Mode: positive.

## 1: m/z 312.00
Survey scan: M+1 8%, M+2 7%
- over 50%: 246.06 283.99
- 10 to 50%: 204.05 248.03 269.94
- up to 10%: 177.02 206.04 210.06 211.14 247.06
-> Reads as inorganic or metal-containing ion. A better scan would help confirm this. RT 6.1 min. Energy setting: 35.

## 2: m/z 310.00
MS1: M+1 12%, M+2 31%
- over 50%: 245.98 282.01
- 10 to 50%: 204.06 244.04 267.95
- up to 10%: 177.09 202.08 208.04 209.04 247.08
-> Reads as inorganic or metal-containing ion. A better scan would help confirm this. RT 6.1 min. Energy setting: 35.

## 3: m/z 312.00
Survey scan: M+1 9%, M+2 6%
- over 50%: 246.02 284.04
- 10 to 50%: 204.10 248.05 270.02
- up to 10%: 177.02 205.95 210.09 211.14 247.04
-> Reads as inorganic or metal-containing ion. A better scan would help confirm this. RT 6.1 min. Energy setting: 35.

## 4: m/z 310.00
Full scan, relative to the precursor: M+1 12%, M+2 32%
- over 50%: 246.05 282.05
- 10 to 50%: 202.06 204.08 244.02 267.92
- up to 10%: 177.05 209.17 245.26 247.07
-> Reads as inorganic or metal-containing ion. A better scan would help confirm this. RT 6.1 min. Energy setting: 35.

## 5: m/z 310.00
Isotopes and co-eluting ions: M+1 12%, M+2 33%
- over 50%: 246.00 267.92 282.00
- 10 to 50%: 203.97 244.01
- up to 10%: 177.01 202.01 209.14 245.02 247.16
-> Reads as inorganic or metal-containing ion. A better scan would help confirm this. RT 6.1 min. Energy setting: 35.

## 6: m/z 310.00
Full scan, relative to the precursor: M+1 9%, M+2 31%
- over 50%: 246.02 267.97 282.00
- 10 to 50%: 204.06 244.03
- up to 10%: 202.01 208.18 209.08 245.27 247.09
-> Reads as inorganic or metal-containing ion. A better scan would help confirm this. RT 6.2 min. Energy setting: 35.

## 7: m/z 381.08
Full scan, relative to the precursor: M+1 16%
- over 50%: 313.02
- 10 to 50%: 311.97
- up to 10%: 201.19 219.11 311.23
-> Reads as inorganic or metal-containing ion. A better scan would help confirm this. RT 6.3 min. Energy setting: 35.

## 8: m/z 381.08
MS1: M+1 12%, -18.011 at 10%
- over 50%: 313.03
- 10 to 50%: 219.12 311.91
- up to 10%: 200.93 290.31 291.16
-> Reads as inorganic or metal-containing ion. A better scan would help confirm this. RT 6.3 min. Energy setting: 35.

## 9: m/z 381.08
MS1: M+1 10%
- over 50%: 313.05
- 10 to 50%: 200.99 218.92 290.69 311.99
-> Reads as inorganic or metal-containing ion. A better scan would help confirm this. RT 6.4 min. Energy setting: 35.

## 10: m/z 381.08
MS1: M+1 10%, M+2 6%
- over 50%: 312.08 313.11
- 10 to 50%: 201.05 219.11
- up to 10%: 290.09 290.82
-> Reads as inorganic or metal-containing ion. A better scan would help confirm this. RT 6.4 min. Energy setting: 35.

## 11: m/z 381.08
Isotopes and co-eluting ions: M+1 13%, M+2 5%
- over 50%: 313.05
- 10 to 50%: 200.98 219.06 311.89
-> Reads as inorganic or metal-containing ion. A better scan would help confirm this. RT 6.5 min. Energy setting: 35.

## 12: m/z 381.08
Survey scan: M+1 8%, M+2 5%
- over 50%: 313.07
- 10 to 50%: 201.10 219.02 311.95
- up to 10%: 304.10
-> Reads as inorganic or metal-containing ion. A better scan would help confirm this. RT 6.5 min. Energy setting: 35.

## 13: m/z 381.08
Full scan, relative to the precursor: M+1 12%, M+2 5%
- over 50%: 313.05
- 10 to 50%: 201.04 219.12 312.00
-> Reads as inorganic or metal-containing ion. A better scan would help confirm this. RT 6.5 min. Energy setting: 35.

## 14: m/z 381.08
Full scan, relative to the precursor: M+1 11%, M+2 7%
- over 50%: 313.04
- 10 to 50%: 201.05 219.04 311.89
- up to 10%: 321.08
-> Reads as inorganic or metal-containing ion. A better scan would help confirm this. RT 6.6 min. Energy setting: 35.

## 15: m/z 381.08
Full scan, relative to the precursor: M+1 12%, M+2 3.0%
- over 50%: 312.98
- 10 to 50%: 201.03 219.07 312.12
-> Reads as inorganic or metal-containing ion. A better scan would help confirm this. RT 6.6 min. Energy setting: 35.

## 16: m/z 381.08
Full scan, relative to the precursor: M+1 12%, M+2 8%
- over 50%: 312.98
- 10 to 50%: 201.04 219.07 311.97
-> Reads as inorganic or metal-containing ion. A better scan would help confirm this. RT 6.8 min. Energy setting: 35.

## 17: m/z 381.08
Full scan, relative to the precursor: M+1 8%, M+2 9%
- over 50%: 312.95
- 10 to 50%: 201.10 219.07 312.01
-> Reads as inorganic or metal-containing ion. A better scan would help confirm this. RT 6.8 min. Energy setting: 35.

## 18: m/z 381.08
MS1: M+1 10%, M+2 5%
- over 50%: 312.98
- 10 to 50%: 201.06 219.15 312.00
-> Reads as inorganic or metal-containing ion. A better scan would help confirm this. RT 6.8 min. Energy setting: 35.

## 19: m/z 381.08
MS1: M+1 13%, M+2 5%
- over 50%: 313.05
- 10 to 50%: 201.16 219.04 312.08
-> Reads as inorganic or metal-containing ion. A better scan would help confirm this. RT 6.8 min. Energy setting: 35.

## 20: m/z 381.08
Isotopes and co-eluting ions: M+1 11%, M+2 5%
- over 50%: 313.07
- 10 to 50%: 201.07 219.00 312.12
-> Reads as inorganic or metal-containing ion. A better scan would help confirm this. RT 6.9 min. Energy setting: 35.

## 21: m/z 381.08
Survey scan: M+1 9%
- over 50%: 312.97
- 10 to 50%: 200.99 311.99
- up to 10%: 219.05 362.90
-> Reads as inorganic or metal-containing ion. RT 6.9 min. Energy setting: 35.

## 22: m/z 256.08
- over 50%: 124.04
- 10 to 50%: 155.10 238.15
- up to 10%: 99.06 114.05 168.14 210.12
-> Ion formula probably C11H14NO6+. RT 7.0 min. Energy setting: 35.

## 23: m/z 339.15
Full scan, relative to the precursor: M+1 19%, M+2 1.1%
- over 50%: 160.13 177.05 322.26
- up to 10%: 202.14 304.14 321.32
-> C16H23N2O6+; most likely C16H22N2O6 as [M+H]+. No structure assigned. A better scan would help confirm this. RT 7.1 min. Energy setting: 35.
Chance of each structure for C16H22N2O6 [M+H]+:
- NCCc1c[nH]c2ccc(OC3OC(CO)C(O)C(O)C3O)cc12 (in silico) (8%)
- NCCc1cn(C2CC(O)C(O)C(O)(CO)O2)c2ccc(O)cc12 (3%)
- none of these (89%)

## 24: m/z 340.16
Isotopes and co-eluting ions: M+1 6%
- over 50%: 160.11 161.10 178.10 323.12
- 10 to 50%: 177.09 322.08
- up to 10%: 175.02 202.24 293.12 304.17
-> Ion formula probably C16H23N2O6+. What was isolated is the M+1 isotope of that ion. RT 7.1 min. Energy setting: 35.

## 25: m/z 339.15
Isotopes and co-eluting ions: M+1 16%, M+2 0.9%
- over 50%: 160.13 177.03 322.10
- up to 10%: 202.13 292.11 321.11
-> C16H23N2O6+; most likely C16H22N2O6 as [M+H]+. No structure assigned. A better scan would help confirm this. RT 7.1 min. Energy setting: 35.
Chance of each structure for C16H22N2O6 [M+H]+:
- NCCc1c[nH]c2ccc(OC3OC(CO)C(O)C(O)C3O)cc12 (in silico) (8%)
- NCCc1cn(C2CC(O)C(O)C(O)(CO)O2)c2ccc(O)cc12 (3%)
- none of these (89%)

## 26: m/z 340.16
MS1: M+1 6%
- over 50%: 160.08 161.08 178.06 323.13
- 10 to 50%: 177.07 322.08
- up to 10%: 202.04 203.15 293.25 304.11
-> Ion formula C16H23N2O6+; adduct and structure open. What was isolated is the M+1 isotope of that ion. RT 7.1 min. Energy setting: 35.

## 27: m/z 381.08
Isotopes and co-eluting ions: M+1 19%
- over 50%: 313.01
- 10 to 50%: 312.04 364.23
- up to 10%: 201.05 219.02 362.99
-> Reads as inorganic or metal-containing ion. A better scan would help confirm this. RT 7.1 min. Energy setting: 35.

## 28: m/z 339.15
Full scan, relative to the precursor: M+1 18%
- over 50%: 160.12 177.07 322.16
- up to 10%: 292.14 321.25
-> C16H23N2O6+; most likely C16H22N2O6 as [M+H]+. No structure assigned. A better scan would help confirm this. RT 7.1 min. Energy setting: 35.
Chance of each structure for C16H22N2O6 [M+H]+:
- NCCc1c[nH]c2ccc(OC3OC(CO)C(O)C(O)C3O)cc12 (in silico) (8%)
- NCCc1cn(C2CC(O)C(O)C(O)(CO)O2)c2ccc(O)cc12 (3%)
- none of these (89%)

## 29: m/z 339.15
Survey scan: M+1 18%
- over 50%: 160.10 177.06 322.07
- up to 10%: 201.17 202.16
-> C16H23N2O6+; most likely C16H22N2O6 as [M+H]+. No structure assigned. A better scan would help confirm this. RT 7.2 min. Energy setting: 35.
Chance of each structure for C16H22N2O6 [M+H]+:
- NCCc1c[nH]c2ccc(OC3OC(CO)C(O)C(O)C3O)cc12 (in silico) (8%)
- NCCc1cn(C2CC(O)C(O)C(O)(CO)O2)c2ccc(O)cc12 (3%)
- none of these (89%)

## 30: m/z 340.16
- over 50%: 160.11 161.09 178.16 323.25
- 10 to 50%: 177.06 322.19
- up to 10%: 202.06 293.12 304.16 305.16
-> Ion formula probably C16H23N2O6+. What was isolated is the M+1 isotope of that ion. RT 7.2 min. Energy setting: 35.

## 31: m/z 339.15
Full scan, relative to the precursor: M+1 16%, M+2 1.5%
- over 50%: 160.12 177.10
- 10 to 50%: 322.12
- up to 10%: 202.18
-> C16H23N2O6+; most likely C16H22N2O6 as [M+H]+. No structure assigned. A better scan would help confirm this. RT 7.2 min. Energy setting: 35.
Chance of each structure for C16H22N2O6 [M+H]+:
- NCCc1c[nH]c2ccc(OC3OC(CO)C(O)C(O)C3O)cc12 (in silico) (8%)
- NCCc1cn(C2CC(O)C(O)C(O)(CO)O2)c2ccc(O)cc12 (3%)
- none of these (89%)

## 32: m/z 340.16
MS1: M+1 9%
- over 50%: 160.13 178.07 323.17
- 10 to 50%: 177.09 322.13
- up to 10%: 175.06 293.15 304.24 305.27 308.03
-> C16H23N2O6+; most likely C16H22N2O6 as [M+H]+. No structure assigned. What was isolated is the M+1 isotope of that ion. RT 7.2 min. Energy setting: 35.

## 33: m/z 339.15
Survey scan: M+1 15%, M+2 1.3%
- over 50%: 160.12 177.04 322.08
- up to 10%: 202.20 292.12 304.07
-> C16H23N2O6+; most likely C16H22N2O6 as [M+H]+. No structure assigned. A better scan would help confirm this. RT 7.2 min. Energy setting: 35.
Chance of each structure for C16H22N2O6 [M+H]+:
- NCCc1c[nH]c2ccc(OC3OC(CO)C(O)C(O)C3O)cc12 (in silico) (8%)
- NCCc1cn(C2CC(O)C(O)C(O)(CO)O2)c2ccc(O)cc12 (3%)
- none of these (89%)

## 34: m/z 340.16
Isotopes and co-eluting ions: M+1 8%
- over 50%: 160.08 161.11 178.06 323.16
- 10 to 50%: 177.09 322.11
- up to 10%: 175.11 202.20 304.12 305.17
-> Ion formula probably C16H23N2O6+. What was isolated is the M+1 isotope of that ion. RT 7.2 min. Energy setting: 35.

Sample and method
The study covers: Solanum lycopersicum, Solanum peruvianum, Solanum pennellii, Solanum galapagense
Mass spectrometer: LTQ-FT (Thermo Fisher Scientific)
Sample: organism: Solanum habrochaites; tissue: fruit; cultivar: LA1777
Data set: Comparison of fruit metabolites among tomato varieties 2
